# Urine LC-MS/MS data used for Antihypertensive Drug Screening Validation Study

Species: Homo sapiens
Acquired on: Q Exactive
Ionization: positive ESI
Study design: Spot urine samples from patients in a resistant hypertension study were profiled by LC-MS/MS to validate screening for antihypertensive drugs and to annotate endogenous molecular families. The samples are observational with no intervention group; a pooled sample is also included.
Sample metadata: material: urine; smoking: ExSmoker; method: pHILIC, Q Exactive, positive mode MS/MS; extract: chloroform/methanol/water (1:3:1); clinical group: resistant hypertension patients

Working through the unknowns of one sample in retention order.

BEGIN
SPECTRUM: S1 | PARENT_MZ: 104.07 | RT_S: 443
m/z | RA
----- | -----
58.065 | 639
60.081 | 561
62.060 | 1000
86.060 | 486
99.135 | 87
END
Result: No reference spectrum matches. Formula: undetermined. Low-mass fragments fit 86.060 C4H8NO+, 62.060 C2H8NO+, 60.081 C3H10N+, 58.065 C3H8N+.

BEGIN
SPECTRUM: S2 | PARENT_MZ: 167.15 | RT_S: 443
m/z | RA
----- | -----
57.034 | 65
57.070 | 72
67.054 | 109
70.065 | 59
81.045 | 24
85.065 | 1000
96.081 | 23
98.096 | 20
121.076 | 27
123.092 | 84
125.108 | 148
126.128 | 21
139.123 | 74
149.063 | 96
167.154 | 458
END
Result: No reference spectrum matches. Formula: undetermined.

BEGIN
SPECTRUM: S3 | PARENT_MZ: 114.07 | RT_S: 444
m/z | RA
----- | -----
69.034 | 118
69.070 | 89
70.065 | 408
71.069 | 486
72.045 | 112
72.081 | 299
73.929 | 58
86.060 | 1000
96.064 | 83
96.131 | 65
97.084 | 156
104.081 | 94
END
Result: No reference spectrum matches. Formula: undetermined.

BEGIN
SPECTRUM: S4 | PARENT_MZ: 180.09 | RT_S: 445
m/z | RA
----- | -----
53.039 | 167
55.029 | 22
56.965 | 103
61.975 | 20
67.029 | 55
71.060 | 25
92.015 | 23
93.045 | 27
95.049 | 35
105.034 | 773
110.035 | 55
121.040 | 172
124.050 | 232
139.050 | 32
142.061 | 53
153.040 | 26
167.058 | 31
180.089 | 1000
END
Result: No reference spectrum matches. Formula: undetermined.

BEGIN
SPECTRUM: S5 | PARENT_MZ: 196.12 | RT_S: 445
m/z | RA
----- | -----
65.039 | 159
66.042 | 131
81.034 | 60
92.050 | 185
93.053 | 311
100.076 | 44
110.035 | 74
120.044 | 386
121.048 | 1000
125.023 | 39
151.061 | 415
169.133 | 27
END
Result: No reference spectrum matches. Formula: undetermined. Low-mass fragments fit 110.035 C4H4N3O+.

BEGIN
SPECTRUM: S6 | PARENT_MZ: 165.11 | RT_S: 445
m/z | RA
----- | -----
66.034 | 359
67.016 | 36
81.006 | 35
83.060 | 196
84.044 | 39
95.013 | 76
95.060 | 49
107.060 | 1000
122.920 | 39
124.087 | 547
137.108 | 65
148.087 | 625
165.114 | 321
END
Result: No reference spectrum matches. Formula: undetermined. Low-mass fragments fit 83.060 C4H7N2+.

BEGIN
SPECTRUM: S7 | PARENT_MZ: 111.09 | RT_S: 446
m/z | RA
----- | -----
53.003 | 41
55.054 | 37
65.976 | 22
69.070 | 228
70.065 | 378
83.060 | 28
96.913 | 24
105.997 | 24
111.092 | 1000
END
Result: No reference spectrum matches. Formula: undetermined. Low-mass fragments fit 83.060 C4H7N2+, 70.065 C4H8N+, 69.070 C5H9+, 55.054 C4H7+.

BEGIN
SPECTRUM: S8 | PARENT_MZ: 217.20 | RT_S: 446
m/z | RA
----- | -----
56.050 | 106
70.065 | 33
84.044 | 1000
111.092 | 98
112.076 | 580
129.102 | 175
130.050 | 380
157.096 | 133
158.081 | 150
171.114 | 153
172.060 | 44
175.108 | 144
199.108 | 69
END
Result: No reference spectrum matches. Formula: undetermined. Low-mass fragments fit 129.102 C6H13N2O+.

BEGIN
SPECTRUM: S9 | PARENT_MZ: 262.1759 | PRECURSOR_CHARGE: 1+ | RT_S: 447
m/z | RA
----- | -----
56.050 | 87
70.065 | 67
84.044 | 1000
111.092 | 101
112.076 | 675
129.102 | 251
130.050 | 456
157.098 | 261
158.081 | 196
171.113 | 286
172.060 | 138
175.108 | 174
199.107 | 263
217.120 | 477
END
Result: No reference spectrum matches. Formula: undetermined. Low-mass fragments fit 158.081 C7H12NO3+, 130.050 C5H8NO3+, 129.102 C6H13N2O+, 112.076 C6H10NO+, 111.092 C6H11N2+, 84.044 C4H6NO+, 70.065 C4H8N+, 56.050 C3H6N+.

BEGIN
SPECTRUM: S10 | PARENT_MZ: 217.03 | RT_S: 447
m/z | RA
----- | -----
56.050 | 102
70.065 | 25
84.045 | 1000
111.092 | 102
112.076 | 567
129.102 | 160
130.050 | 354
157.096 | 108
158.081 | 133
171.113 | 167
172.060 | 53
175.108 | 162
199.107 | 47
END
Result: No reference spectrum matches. Formula: undetermined. Low-mass fragments fit 130.050 C5H8NO3+, 56.050 C3H6N+.

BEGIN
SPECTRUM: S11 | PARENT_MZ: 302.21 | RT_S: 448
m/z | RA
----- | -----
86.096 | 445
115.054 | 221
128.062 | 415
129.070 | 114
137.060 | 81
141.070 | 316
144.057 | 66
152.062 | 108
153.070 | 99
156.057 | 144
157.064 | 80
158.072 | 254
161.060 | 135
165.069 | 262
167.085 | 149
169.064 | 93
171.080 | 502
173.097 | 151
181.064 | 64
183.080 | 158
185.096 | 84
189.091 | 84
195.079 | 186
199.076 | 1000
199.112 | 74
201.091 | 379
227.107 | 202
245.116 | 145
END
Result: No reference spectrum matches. Formula: undetermined. Low-mass fragments fit 157.064 C11H9O+, 137.060 C8H9O2+, 129.070 C10H9+, 115.054 C9H7+, 86.096 C5H12N+.

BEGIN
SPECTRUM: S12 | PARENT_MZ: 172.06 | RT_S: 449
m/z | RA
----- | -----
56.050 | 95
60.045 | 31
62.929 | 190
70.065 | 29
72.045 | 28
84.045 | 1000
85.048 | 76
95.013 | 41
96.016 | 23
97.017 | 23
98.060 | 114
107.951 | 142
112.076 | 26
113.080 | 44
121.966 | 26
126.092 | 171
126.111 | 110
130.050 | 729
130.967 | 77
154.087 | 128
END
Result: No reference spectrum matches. Formula: undetermined. Low-mass fragments fit 130.050 C5H8NO3+, 98.060 C5H8NO+, 84.045 C4H6NO+, 56.050 C3H6N+.

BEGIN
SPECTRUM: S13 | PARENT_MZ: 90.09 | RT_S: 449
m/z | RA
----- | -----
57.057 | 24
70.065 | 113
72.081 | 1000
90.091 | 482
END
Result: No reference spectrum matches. Formula: undetermined. Low-mass fragments fit 72.081 C4H10N+.

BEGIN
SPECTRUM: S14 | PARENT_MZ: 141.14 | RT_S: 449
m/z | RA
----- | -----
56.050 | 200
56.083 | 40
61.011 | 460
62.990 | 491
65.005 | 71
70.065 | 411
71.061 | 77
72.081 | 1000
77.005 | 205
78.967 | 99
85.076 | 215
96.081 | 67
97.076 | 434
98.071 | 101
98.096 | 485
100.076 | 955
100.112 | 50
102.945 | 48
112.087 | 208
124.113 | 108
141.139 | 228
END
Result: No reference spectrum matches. Formula: undetermined. Low-mass fragments fit 98.096 C6H12N+, 97.076 C5H9N2+, 96.081 C6H10N+, 85.076 C4H9N2+, 72.081 C4H10N+, 71.061 C3H7N2+, 70.065 C4H8N+, 56.050 C3H6N+.

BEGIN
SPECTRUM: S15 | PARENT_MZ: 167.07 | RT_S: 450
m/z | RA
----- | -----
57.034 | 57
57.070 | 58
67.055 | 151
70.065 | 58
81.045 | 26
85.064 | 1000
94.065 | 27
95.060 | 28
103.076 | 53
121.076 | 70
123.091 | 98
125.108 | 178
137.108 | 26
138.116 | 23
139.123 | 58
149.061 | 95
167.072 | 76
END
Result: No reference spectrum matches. Formula: undetermined. Low-mass fragments fit 121.076 C7H9N2+, 103.076 C5H11O2+, 85.064 C5H9O+, 67.055 C5H7+, 57.070 C4H9+, 57.034 C3H5O+.

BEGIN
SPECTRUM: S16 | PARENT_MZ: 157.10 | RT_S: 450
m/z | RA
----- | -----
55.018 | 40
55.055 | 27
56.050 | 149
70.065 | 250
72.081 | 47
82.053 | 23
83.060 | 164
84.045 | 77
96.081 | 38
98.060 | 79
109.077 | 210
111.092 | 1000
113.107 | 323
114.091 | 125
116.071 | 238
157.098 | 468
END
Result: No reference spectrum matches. Formula: undetermined.

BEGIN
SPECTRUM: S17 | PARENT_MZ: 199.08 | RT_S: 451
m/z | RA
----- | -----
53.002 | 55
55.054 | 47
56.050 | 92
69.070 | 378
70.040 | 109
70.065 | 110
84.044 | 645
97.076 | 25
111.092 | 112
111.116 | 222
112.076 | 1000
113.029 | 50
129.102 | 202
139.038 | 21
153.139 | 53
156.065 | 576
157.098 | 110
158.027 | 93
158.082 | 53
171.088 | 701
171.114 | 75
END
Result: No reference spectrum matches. Formula: undetermined. Low-mass fragments fit 111.116 C8H15+, 70.040 C2H4N3+, 69.070 C5H9+.

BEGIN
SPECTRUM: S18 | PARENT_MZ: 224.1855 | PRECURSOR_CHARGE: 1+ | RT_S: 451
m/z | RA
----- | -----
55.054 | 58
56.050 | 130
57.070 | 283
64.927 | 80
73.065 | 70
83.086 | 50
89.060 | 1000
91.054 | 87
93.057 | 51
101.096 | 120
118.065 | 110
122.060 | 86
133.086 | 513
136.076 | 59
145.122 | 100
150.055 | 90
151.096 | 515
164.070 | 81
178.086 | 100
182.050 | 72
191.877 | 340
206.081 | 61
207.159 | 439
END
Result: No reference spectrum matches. Formula: undetermined.

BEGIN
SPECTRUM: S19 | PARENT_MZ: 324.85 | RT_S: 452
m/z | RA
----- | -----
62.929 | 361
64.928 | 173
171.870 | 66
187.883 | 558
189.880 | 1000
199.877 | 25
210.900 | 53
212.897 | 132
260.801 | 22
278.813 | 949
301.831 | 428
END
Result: Reads as inorganic or metal-containing ion.
